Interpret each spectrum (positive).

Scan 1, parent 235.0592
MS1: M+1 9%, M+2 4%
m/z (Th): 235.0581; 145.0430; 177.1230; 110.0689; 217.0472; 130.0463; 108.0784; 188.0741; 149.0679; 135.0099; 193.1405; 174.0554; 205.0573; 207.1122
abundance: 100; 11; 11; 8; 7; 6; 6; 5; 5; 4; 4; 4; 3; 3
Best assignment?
Losses from the precursor: H2O to 217.0472. Eluted at 14.6 min. Collision energy 16.

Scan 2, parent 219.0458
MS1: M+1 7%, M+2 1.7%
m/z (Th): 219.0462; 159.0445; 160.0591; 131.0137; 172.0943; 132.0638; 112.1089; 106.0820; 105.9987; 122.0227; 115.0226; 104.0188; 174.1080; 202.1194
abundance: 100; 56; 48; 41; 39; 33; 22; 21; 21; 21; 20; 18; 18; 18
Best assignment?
No annotation. Eluted at 14.7 min. Collision energy 15.

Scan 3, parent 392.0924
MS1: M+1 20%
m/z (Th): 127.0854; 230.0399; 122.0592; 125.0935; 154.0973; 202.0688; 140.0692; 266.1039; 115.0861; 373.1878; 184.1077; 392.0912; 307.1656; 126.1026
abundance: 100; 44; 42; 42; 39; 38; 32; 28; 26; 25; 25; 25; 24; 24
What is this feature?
Losses from the precursor: C6H10O5 to 230.0399. Low-mass fragments fit 140.0692 C7H10NO2+, 127.0854 C6H11N2O+, 122.0592 C7H8NO+. Eluted at 14.8 min. Collision energy 28.9.

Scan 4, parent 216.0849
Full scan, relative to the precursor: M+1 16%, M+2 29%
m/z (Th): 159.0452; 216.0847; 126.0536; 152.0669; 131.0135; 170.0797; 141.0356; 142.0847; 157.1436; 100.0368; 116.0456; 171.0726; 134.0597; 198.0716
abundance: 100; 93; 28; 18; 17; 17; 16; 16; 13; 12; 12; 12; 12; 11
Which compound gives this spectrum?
Losses from the precursor: CH2O2 to 170.0797, C2H2O3 to 142.0847. Low-mass fragments fit 170.0797 C8H12NO3+, 142.0847 C7H12NO2+, 126.0536 C6H8NO2+. Eluted at 14.9 min. Collision energy 15.

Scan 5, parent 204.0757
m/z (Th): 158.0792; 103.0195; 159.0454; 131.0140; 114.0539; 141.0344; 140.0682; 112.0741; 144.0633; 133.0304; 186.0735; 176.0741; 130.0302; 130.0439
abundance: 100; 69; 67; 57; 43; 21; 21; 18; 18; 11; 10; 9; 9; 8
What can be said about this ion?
Low-mass fragments fit 114.0539 C5H8NO2+. Eluted at 15.0 min. Collision energy 14.

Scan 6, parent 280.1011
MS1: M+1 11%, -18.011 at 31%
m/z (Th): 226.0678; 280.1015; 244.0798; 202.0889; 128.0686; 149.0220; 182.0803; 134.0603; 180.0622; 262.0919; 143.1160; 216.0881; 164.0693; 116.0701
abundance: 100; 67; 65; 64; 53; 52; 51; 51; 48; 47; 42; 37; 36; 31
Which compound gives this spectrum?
Composition C10H18NO8+; not identified further. This scan alone may not settle the call. Eluted at 15.2 min. Collision energy 20.

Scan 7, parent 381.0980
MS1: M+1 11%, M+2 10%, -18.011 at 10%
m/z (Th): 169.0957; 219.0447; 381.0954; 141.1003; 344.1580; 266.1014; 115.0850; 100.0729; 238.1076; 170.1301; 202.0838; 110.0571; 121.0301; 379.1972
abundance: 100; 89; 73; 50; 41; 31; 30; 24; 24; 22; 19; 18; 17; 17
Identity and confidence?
Losses from the precursor: C6H10O5 to 219.0447. Low-mass fragments fit 169.0957 C8H13N2O2+. Eluted at 15.2 min. Collision energy 28.

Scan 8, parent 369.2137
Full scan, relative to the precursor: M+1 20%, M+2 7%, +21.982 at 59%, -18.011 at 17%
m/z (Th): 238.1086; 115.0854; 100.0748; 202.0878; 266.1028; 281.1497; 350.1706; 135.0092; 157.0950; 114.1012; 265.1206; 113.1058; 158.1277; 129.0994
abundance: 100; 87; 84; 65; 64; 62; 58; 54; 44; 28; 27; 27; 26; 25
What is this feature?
Low-mass fragments fit 115.0854 C5H11N2O+, 114.1012 C5H12N3+, 113.1058 C6H13N2+, 100.0748 C5H10NO+. Eluted at 15.4 min. Collision energy 27.

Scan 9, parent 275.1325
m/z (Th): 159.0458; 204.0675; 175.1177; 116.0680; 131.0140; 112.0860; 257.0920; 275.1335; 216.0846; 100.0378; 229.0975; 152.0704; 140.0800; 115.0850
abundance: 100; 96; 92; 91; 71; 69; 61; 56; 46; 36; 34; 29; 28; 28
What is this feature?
Low-mass fragments fit 140.0800 C6H10N3O+, 115.0850 C5H11N2O+, 112.0860 C5H10N3+. The spectrum may be mixed. Eluted at 15.4 min. Collision energy 20.

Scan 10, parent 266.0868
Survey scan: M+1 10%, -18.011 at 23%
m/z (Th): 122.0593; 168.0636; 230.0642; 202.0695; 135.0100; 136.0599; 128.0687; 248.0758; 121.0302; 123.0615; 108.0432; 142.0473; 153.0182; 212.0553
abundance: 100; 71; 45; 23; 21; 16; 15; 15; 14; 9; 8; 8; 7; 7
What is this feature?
Losses from the precursor: H2O to 248.0758, 2 H2O to 230.0642, CH2O2 + H2O to 202.0695. Low-mass fragments fit 108.0432 C6H6NO+. Eluted at 15.5 min. Collision energy 19.

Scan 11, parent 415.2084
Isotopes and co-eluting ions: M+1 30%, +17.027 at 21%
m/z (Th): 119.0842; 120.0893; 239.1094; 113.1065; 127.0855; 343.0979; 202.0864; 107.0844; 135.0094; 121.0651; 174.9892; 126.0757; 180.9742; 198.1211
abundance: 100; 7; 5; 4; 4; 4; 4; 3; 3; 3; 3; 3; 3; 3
ion: C9H11+; -; -; -; -; -; -; -; -; -; -; -; -; -
What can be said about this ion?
Best ion formula, uncertain: C24H31O6+. Eluted at 15.5 min. Collision energy 31.
Candidates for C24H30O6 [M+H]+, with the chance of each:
  Austinoneol, C=C1C2(C)CC3=C(C)C4(C=CC(=O)OC4(C)C)CCC3(C)C1(C(=O)OC)C(=O)C2O, p=0.15
  something else, p=0.85

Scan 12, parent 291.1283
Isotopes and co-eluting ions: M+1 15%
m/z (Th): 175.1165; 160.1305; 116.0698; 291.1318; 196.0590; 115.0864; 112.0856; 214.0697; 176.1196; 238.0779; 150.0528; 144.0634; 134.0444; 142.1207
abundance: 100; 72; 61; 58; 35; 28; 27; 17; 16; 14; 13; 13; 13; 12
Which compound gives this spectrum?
Low-mass fragments fit 134.0444 C5H4N5+, 116.0698 C5H10NO2+, 112.0856 C5H10N3+. Eluted at 15.6 min. Collision energy 21.

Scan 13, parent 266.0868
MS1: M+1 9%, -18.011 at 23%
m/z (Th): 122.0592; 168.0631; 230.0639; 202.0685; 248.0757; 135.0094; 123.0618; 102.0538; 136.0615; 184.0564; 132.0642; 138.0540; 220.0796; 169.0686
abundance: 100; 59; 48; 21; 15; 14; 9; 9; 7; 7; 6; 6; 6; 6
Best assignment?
Losses from the precursor: H2O to 248.0757. Low-mass fragments fit 132.0642 C5H10NO3+, 102.0538 C4H8NO2+. Eluted at 15.9 min. Collision energy 19.

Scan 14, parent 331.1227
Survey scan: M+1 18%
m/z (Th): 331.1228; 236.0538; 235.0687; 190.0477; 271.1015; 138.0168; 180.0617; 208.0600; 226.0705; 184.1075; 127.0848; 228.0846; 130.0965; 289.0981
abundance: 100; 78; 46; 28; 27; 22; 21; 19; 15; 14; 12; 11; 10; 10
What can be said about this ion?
Losses from the precursor: C2H4O2 to 271.1015. Low-mass fragments fit 138.0168 C6H4NO3+, 130.0965 C5H12N3O+. Eluted at 16.2 min. Collision energy 24.

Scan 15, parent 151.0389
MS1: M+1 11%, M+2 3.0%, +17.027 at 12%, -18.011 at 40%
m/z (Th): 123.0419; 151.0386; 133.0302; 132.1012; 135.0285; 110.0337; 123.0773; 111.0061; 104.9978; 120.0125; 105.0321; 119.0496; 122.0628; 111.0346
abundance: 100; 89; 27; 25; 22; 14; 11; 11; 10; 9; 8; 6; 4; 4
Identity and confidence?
Low-mass fragments fit 111.0061 C5H3O3+, 105.0321 C7H5O+. Eluted at 16.3 min. Collision energy 10.

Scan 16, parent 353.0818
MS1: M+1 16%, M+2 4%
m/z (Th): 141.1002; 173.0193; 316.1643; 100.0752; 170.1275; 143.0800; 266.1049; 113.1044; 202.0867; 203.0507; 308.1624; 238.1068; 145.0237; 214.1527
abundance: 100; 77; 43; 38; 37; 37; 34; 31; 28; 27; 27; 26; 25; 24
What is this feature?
Losses from the precursor: C6H12O6 to 173.0193. Low-mass fragments fit 143.0800 C6H11N2O2+. Eluted at 16.3 min. Collision energy 26.

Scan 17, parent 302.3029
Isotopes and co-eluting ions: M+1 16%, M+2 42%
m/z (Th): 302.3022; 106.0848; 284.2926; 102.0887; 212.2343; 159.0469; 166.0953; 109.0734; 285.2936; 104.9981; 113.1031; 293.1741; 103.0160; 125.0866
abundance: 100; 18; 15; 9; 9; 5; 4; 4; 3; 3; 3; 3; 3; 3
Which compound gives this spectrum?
Best ion formula, uncertain: C18H40NO2+. Eluted at 16.5 min. Collision energy 22.

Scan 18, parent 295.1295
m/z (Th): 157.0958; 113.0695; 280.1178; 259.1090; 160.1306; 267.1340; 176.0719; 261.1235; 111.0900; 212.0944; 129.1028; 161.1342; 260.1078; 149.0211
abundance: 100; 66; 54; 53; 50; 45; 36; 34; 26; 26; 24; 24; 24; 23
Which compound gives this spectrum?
Losses from the precursor: CO to 267.1340, 2 H2O to 259.1090. Low-mass fragments fit 157.0958 C7H13N2O2+, 113.0695 C5H9N2O+. Tentative formulas, best first: C11H23N2O5S+ (50% of fragment height). Eluted at 16.5 min. Collision energy 21.

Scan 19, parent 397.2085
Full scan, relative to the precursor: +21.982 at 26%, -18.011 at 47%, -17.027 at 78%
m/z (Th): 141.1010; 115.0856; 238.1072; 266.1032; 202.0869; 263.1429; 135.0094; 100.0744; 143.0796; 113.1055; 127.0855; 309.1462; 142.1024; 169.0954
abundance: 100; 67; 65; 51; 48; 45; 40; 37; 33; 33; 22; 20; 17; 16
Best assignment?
Low-mass fragments fit 169.0954 C8H13N2O2+, 141.1010 C7H13N2O+, 127.0855 C6H11N2O+, 115.0856 C5H11N2O+, 100.0744 C5H10NO+. Tentative formulas, best first: C23H29N2O4+ (41% of fragment height). Eluted at 16.8 min. Collision energy 29.

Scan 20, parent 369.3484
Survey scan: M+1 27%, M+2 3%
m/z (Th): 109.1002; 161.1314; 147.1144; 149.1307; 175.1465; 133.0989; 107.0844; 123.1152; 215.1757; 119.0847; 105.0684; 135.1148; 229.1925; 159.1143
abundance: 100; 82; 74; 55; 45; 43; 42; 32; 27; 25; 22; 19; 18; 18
ion: C8H13+; C12H17+; C11H15+; C11H17+; C13H19+ (loss of C14H26); C10H13+; C8H11+; C9H15+; -; C9H11+; C8H9+; C10H15+; C17H25+ (loss of C10H20); C12H15+
What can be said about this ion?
Tentatively 5beta-cholestane-3alpha,7alpha-diol, CC(C)CCCC(C)C1CCC2C3C(O)CC4CC(O)CCC4(C)C3CCC12C or a related isomer (C27H48O2, [M+H-2H2O]+). Class: Steroids and steroid derivatives. Eluted at 17.5 min. Collision energy 27.
Candidates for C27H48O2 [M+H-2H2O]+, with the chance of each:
  5-beta-cholestan-3-beta,6-beta-diol, CC(C)CCCC(C)C1CCC2C3CC(O)C4CC(O)CCC4(C)C3CCC12C, p=0.13
  CC(C)CCCC(C)C1CCC2C3CCC4CC(O)CC(O)C4(C)C3CCC12C, p=0.06
  5beta-cholestane-3alpha,7alpha-diol, CC(C)CCCC(C)C1CCC2C3C(O)CC4CC(O)CCC4(C)C3CCC12C, p=0.05
  5alpha-Hydroxycholesterol, CC(C)CCCC(C)C1CCC2C3CCC4(O)CC(O)CCC4(C)C3CCC12C, p=0.05
  something else, p=0.71

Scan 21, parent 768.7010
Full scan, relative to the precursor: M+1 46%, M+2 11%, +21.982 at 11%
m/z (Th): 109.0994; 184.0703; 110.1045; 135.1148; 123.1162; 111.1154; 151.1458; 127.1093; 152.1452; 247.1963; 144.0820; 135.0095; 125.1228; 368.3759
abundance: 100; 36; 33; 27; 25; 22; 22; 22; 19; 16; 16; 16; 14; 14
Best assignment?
Low-mass fragments fit 111.1154 C8H15+. Eluted at 17.6 min. Collision energy 59.

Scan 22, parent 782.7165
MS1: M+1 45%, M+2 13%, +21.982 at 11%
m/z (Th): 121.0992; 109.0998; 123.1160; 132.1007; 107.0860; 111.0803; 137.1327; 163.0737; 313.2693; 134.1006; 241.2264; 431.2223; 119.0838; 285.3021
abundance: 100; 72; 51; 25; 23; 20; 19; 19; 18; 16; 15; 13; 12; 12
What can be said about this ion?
Low-mass fragments fit 132.1007 C6H14NO2+, 123.1160 C9H15+, 109.0998 C8H13+. Eluted at 17.6 min. Collision energy 60.

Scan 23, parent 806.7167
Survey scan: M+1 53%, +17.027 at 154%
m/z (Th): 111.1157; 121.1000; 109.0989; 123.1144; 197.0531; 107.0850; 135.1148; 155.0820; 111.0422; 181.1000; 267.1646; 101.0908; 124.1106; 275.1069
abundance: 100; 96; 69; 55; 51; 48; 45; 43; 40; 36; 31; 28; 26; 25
ion: C8H15+; C9H13+; -; -; -; C8H11+; C10H15+; -; C6H7O2+; C14H13+; -; -; -; -
Which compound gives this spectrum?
Best ion formula, uncertain: C50H96NO6+. This scan alone may not settle the call. Eluted at 17.6 min. Collision energy 62.

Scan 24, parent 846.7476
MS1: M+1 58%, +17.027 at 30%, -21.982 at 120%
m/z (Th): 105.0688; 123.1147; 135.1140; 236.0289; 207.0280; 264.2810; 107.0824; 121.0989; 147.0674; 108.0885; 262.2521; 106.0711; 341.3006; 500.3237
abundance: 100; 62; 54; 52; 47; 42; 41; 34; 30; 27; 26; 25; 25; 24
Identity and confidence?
Best ion formula, uncertain: C53H100NO6+. This scan alone may not settle the call. Eluted at 17.6 min. Collision energy 65.

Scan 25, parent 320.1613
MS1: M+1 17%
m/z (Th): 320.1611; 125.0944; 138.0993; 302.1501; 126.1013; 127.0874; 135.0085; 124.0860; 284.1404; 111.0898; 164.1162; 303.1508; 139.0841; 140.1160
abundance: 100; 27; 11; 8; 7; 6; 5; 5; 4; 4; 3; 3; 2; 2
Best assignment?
Losses from the precursor: H2O to 302.1501, 2 H2O to 284.1404. Low-mass fragments fit 164.1162 C9H14N3+, 126.1013 C6H12N3+, 125.0944 C8H13O+, 124.0860 C6H10N3+. Eluted at 17.6 min. Collision energy 23.

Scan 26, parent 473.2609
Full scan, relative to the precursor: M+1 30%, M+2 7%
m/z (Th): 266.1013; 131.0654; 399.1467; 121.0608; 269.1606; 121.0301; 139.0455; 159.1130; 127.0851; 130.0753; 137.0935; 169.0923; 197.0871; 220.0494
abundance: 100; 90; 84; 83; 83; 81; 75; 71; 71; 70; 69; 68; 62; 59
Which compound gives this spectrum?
Low-mass fragments fit 127.0851 C6H11N2O+. Eluted at 17.9 min. Collision energy 35.4.

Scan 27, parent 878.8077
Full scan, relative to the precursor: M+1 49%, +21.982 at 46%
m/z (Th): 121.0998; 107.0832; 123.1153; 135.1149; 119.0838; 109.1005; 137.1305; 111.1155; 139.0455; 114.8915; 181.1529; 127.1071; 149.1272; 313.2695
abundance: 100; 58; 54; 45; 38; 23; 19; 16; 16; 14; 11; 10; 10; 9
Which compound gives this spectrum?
Low-mass fragments fit 149.1272 C6H17N2O2+, 123.1153 C9H15+, 121.0998 C9H13+, 111.1155 C8H15+, 109.1005 C8H13+. Eluted at 17.9 min. Collision energy 68.

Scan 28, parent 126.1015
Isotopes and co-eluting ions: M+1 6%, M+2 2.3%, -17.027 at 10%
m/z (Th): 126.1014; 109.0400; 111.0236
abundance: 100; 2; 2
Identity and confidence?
Best ion formula, uncertain: C6H12N3+. This scan alone may not settle the call. Eluted at 18.1 min. Collision energy 8.

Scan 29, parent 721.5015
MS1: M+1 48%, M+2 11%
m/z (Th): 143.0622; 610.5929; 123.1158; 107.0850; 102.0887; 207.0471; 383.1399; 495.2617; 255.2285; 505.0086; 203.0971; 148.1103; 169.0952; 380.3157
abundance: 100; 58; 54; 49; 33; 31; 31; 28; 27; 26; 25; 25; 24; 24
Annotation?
Low-mass fragments fit 169.0952 C8H13N2O2+, 148.1103 C10H14N+, 123.1158 C9H15+. Eluted at 19.1 min. Collision energy 55.

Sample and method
Organism: Homo sapiens
Acquired on: Agilent 6550 QTOF
Sample: material: follicular fluid; clinical group: unexplained infertility; method: HILIC positive mode; fertility status: UI; sample source: Follicular fluid
Data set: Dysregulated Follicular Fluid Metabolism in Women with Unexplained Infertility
